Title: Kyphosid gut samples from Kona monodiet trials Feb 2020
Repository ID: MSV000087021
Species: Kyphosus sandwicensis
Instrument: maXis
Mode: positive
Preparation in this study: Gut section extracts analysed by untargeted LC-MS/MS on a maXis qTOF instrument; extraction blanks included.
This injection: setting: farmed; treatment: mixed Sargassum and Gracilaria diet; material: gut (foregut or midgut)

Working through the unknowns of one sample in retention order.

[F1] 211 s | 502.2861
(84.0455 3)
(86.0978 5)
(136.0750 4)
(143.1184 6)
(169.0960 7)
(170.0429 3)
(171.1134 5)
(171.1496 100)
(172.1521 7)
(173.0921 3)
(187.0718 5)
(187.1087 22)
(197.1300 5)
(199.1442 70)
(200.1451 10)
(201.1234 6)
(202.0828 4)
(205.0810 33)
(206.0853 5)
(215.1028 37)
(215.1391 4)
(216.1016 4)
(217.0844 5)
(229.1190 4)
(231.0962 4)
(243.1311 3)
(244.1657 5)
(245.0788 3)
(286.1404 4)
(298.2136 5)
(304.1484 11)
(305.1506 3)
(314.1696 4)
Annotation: Low-mass fragments fit 171.1496 C9H19N2O+, 143.1184 C7H15N2O+. No formula scored well. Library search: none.

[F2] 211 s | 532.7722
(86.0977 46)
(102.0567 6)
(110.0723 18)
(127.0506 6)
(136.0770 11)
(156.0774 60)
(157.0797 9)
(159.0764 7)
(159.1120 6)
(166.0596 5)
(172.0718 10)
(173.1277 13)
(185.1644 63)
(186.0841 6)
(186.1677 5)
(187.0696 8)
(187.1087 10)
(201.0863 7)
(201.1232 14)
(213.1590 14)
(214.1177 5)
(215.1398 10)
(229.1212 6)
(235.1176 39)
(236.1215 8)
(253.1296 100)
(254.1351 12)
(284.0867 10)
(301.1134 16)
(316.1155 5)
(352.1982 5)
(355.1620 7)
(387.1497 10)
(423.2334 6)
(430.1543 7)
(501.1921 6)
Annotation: Low-mass fragments fit 172.0718 C6H10N3O3+, 159.0764 C6H11N2O3+, 156.0774 C6H10N3O2+, 127.0506 C5H7N2O2+. No formula scored well. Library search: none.

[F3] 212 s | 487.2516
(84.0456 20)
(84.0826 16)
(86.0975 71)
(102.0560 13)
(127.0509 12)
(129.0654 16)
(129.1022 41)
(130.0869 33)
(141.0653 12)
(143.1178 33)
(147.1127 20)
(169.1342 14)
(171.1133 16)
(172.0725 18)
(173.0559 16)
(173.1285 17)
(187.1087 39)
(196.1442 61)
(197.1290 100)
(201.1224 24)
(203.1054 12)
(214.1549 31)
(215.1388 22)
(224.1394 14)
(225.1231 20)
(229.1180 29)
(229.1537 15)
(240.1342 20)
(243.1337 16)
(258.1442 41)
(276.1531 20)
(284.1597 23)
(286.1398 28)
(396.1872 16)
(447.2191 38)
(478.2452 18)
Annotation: Tentative composition C20H35N6O8+. This ion alone may not settle the call. (p = 0.52).
Assigned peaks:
396.1872 C17H26N5O6+ (C3H9NO2 lost)
286.1398 C12H20N3O5+
284.1597 C11H20N6O3+•
258.1442 C9H18N6O3+•
243.1337 C11H19N2O4+
240.1342 C11H18N3O3+
229.1180 C10H17N2O4+
225.1231 C11H17N2O3+
224.1394 C11H18N3O2+
215.1388 C10H19N2O3+
214.1549 C10H20N3O2+
197.1290 C10H17N2O2+
196.1442 C10H18N3O+
187.1087 C8H15N2O3+
173.1285 C8H17N2O2+
173.0559 C6H9N2O4+
172.0725 C6H10N3O3+
171.1133 C8H15N2O2+
169.1342 C9H17N2O+
147.1127 C6H15N2O2+
143.1178 C7H15N2O+
141.0653 C6H9N2O2+
130.0869 C6H12NO2+
129.1022 C6H13N2O+
129.0654 C5H9N2O2+
127.0509 C5H7N2O2+
102.0560 C4H8NO2+
86.0975 C5H12N+

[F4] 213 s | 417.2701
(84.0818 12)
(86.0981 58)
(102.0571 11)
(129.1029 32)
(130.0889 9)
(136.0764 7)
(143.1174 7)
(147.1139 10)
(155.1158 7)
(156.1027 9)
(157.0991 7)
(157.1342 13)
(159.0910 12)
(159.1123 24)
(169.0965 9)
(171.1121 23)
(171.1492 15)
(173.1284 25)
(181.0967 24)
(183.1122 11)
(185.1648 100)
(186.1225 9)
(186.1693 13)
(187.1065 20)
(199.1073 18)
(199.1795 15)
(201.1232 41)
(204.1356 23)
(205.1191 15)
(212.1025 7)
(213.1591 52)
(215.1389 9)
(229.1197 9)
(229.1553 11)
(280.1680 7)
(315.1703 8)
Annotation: Tentative composition C19H37N4O6+. (p = 0.59).
Assigned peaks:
229.1553 C11H21N2O3+
229.1197 C10H17N2O4+
215.1389 C10H19N2O3+
212.1025 C9H14N3O3+
205.1191 C8H17N2O4+
204.1356 C8H18N3O3+
201.1232 C9H17N2O3+
199.1073 C9H15N2O3+
185.1648 C10H21N2O+
181.0967 C9H13N2O2+
173.1284 C8H17N2O2+
171.1492 C9H19N2O+
169.0965 C8H13N2O2+
159.1123 C7H15N2O2+
157.1342 C8H17N2O+
156.1027 C8H14NO2+
147.1139 C6H15N2O2+
143.1174 C7H15N2O+
136.0764 C8H10NO+
129.1029 C6H13N2O+
84.0818 C5H10N+

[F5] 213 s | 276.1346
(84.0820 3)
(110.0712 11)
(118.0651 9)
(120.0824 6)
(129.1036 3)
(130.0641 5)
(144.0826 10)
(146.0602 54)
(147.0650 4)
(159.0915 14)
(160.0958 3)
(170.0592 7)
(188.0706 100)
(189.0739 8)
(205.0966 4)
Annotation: [M+H]+ of C14H17N3O3; probably Alanyl-tryptophan, CC(N)C(=O)NC(Cc1c[nH]c2ccccc12)C(=O)O or a near isomer. (p = 0.71).
Structure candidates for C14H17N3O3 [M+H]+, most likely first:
Alanyl-tryptophan, CC(N)C(=O)NC(Cc1c[nH]c2ccccc12)C(=O)O: 0.71
not listed: 0.29
Assigned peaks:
188.0706 C11H10NO2+ (C3H8N2O lost)
159.0915 C10H11N2+
146.0602 C9H8NO+
118.0651 C8H8N+
110.0712 C5H8N3+

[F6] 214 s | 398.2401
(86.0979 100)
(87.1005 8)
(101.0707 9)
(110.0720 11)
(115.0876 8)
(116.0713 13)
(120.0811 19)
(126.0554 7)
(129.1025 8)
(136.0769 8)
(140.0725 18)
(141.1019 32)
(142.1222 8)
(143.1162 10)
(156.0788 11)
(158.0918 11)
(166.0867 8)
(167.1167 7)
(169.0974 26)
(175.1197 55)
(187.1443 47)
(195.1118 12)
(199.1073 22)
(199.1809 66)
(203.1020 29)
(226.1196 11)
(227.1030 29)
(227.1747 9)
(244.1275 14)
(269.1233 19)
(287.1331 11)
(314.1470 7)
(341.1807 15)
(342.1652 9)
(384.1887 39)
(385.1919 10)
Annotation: Low-mass fragments fit 169.0974 C8H13N2O2+, 129.1025 C6H13N2O+, 126.0554 C6H8NO2+, 120.0811 C8H10N+, 116.0713 C5H10NO2+, 101.0707 C4H9N2O+. No formula scored well. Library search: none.

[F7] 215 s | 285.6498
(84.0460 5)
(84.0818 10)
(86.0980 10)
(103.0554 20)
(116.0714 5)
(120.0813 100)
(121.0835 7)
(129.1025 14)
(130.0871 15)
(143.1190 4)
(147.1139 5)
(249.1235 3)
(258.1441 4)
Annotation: No formula scored well. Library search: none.

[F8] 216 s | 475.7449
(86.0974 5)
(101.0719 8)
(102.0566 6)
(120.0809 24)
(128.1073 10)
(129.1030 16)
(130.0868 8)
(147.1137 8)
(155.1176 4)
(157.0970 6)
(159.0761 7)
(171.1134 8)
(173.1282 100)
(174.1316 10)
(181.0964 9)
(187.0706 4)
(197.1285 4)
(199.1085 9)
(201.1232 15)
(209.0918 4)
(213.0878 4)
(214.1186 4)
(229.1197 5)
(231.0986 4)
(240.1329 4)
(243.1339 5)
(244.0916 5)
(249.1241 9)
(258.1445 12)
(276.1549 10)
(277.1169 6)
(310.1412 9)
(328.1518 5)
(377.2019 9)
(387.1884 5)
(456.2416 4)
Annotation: Low-mass fragments fit 171.1134 C8H15N2O2+, 147.1137 C6H15N2O2+, 130.0868 C6H12NO2+, 129.1030 C6H13N2O+, 128.1073 C7H14NO+, 120.0809 C8H10N+. No formula scored well. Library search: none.

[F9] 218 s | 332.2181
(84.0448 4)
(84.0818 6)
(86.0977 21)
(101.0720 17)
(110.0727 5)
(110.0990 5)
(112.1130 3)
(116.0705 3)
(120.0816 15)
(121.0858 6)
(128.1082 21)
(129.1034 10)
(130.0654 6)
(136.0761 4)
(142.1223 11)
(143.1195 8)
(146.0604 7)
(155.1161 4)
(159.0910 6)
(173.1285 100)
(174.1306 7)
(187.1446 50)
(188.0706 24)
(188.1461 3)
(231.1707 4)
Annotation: Ion C15H30N3O5+, likely [M+H]+ of C15H29N3O5; structure open. (p = 0.96).
Structure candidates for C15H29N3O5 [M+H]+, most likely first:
Thr-Val-Ile, CCC(C)C(NC(=O)C(NC(=O)C(N)C(C)O)C(C)C)C(=O)O: 0.19
Thr-Val-Leu, CC(C)CC(NC(=O)C(NC(=O)C(N)C(C)O)C(C)C)C(=O)O: 0.17
not listed: 0.64
Assigned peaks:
187.1446 C9H19N2O2+
173.1285 C8H17N2O2+
146.0604 C9H8NO+
142.1223 C8H16NO+
130.0654 C9H8N+
129.1034 C6H13N2O+
128.1082 C7H14NO+
120.0816 C8H10N+
101.0720 C4H9N2O+
84.0818 C5H10N+
84.0448 C4H6NO+

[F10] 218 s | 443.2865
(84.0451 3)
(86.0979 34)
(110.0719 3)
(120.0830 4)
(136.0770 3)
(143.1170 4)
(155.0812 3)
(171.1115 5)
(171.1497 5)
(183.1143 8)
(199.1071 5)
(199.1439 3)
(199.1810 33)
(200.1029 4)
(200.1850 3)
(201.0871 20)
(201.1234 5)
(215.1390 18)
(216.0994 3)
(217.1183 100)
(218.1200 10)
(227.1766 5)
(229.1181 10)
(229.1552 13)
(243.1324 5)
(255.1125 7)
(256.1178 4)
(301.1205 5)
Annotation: Ion C21H39N4O6+, likely [M+H]+ of C21H38N4O6; structure open. (p = 0.96).
Structure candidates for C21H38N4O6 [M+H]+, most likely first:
CCC(C)C(N)C(=O)NC(C(=O)N1CCCC1C(=O)NC(C(=O)O)C(C)O)C(C)CC (in silico): 0.04
CCC(C)C(NC(=O)C(N)CC(C)C)C(=O)N1CCCC1C(=O)NC(C(=O)O)C(C)O (in silico): 0.03
CC(C)CC(N)C(=O)NC(CC(C)C)C(=O)N1CCCC1C(=O)NC(C(=O)O)C(C)O (in silico): 0.03
not listed: 0.90
Assigned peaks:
229.1552 C11H21N2O3+
229.1181 C10H17N2O4+
227.1766 C12H23N2O2+
217.1183 C9H17N2O4+
215.1390 C10H19N2O3+
201.1234 C9H17N2O3+
201.0871 C8H13N2O4+
199.1810 C11H23N2O+
171.1497 C9H19N2O+

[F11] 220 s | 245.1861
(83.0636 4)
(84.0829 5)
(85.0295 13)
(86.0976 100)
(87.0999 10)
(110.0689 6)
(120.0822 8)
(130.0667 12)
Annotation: Composition C12H25N2O3+; not identified further. A better scan would help confirm this.

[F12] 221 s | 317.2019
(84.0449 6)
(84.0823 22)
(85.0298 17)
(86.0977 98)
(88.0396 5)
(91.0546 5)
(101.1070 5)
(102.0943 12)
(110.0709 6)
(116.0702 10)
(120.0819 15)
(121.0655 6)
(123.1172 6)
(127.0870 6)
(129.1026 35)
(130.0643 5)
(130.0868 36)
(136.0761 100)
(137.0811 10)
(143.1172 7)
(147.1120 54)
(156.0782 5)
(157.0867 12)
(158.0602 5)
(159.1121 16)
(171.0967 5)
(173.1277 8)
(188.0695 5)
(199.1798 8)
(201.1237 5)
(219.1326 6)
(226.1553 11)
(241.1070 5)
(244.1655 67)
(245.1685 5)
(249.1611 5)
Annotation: Low-mass fragments fit 130.0868 C6H12NO2+, 129.1026 C6H13N2O+, 127.0870 C6H11N2O+, 123.1172 C9H15+, 84.0449 C4H6NO+. No formula scored well. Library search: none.

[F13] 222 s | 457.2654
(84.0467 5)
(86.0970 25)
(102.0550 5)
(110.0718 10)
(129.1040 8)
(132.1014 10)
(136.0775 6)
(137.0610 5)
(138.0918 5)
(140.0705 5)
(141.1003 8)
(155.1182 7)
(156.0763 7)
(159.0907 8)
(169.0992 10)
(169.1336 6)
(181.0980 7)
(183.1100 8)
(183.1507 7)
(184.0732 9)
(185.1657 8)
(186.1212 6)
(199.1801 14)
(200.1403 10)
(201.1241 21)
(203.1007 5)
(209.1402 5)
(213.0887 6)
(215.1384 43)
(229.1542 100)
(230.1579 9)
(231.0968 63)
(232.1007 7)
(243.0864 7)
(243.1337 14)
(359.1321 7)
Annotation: Ion C21H37N4O7+, likely [M+H]+ of C21H36N4O7; structure open. (p = 0.79).
Assigned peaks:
243.1337 C11H19N2O4+
243.0864 C11H15O6+
229.1542 C11H21N2O3+
209.1402 C10H17N4O+
201.1241 C9H17N2O3+
200.1403 C9H18N3O2+
199.1801 C11H23N2O+
185.1657 C10H21N2O+
183.1100 C4H15N4O4+
181.0980 C9H13N2O2+
169.1336 C9H17N2O+
156.0763 C6H10N3O2+
155.1182 C8H15N2O+
140.0705 C7H10NO2+
138.0918 C8H12NO+
132.1014 C6H14NO2+
110.0718 C5H8N3+
102.0550 C4H8NO2+
86.0970 C5H12N+

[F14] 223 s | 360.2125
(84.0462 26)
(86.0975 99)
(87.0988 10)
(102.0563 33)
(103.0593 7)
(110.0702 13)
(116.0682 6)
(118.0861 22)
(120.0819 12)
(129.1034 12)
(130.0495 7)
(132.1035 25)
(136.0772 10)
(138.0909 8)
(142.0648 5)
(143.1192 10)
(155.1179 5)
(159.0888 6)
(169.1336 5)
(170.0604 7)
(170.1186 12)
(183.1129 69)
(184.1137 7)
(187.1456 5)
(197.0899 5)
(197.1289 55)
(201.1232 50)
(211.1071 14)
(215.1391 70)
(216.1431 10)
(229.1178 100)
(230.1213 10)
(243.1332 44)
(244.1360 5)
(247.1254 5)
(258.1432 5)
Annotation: Composition C16H30N3O6+; not identified further. A better scan would help confirm this. (p = 0.97).
Assigned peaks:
215.1391 C10H19N2O3+
201.1232 C9H17N2O3+
197.1289 C10H17N2O2+
183.1129 C9H15N2O2+
170.1186 C9H16NO2+
170.0604 C11H8NO+
169.1336 C9H17N2O+
155.1179 C8H15N2O+
143.1192 C7H15N2O+
142.0648 C10H8N+
138.0909 C8H12NO+
130.0495 C5H8NO3+
129.1034 C6H13N2O+
120.0819 C8H10N+
118.0861 C5H12NO2+
86.0975 C5H12N+

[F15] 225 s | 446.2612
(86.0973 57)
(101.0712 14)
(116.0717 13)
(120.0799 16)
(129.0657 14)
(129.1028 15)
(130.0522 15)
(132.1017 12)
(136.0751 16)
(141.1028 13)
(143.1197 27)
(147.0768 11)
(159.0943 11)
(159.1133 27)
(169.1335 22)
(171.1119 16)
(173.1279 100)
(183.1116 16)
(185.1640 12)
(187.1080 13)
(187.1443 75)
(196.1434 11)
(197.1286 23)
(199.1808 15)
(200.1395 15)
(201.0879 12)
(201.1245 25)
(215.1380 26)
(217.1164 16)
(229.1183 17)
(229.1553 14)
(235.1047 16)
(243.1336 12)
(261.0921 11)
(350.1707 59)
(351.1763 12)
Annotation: Ion C19H36N5O7+, likely [M+H]+ of C19H35N5O7; structure open. A better scan would help confirm this. (p = 0.86).
Structure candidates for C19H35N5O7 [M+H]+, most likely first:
CC(C)CC(NC(=O)C(NC(=O)C(NC(=O)C(N)CC(N)=O)C(C)O)C(C)C)C(=O)O (in silico): 0.07
CCC(C)C(NC(=O)C(NC(=O)C(NC(=O)C(N)CC(N)=O)C(C)O)C(C)C)C(=O)O (in silico): 0.04
not listed: 0.89
Assigned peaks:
350.1707 C17H24N3O5+ (C2H12N2O2 lost)
243.1336 C11H19N2O4+
235.1047 C7H15N4O5+
229.1553 C11H21N2O3+
229.1183 C10H17N2O4+
201.1245 C9H17N2O3+
201.0879 C8H13N2O4+
200.1395 C9H18N3O2+
199.1808 C11H23N2O+
197.1286 C10H17N2O2+
187.1443 C9H19N2O2+
187.1080 C8H15N2O3+
183.1116 C7H13N5O+•
173.1279 C8H17N2O2+
169.1335 C9H17N2O+
159.1133 C7H15N2O2+
147.0768 C5H11N2O3+
141.1028 C7H13N2O+
136.0751 C8H10NO+
132.1017 C6H14NO2+
130.0522 C8H6N2+•
129.1028 C6H13N2O+
129.0657 C5H9N2O2+
116.0717 C5H10NO2+
101.0712 C4H9N2O+
86.0973 C5H12N+

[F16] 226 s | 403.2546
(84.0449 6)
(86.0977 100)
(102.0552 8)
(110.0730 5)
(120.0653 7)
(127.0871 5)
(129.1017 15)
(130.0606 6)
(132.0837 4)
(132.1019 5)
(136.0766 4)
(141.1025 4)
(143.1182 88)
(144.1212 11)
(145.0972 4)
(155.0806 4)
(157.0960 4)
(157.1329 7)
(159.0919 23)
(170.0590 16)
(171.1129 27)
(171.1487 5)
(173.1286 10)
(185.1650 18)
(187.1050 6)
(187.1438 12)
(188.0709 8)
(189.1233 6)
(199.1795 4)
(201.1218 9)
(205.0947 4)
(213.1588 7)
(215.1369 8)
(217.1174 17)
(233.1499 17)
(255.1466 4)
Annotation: Ion C18H35N4O6+, likely [M+H]+ of C18H34N4O6; structure open. (p = 0.94).
Assigned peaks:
255.1466 C11H19N4O3+
233.1499 C10H21N2O4+
189.1233 C8H17N2O3+
188.0709 C11H10NO2+
187.1438 C9H19N2O2+
185.1650 C10H21N2O+
173.1286 C8H17N2O2+
171.1487 C9H19N2O+
171.1129 C8H15N2O2+
170.0590 C9H6N4+•
159.0919 C10H11N2+
143.1182 C7H15N2O+
136.0766 C8H10NO+
132.1019 C6H14NO2+
130.0606 C4H8N3O2+
129.1017 C6H13N2O+
127.0871 C6H11N2O+
120.0653 C4H10NO3+
102.0552 C4H8NO2+
84.0449 C4H6NO+
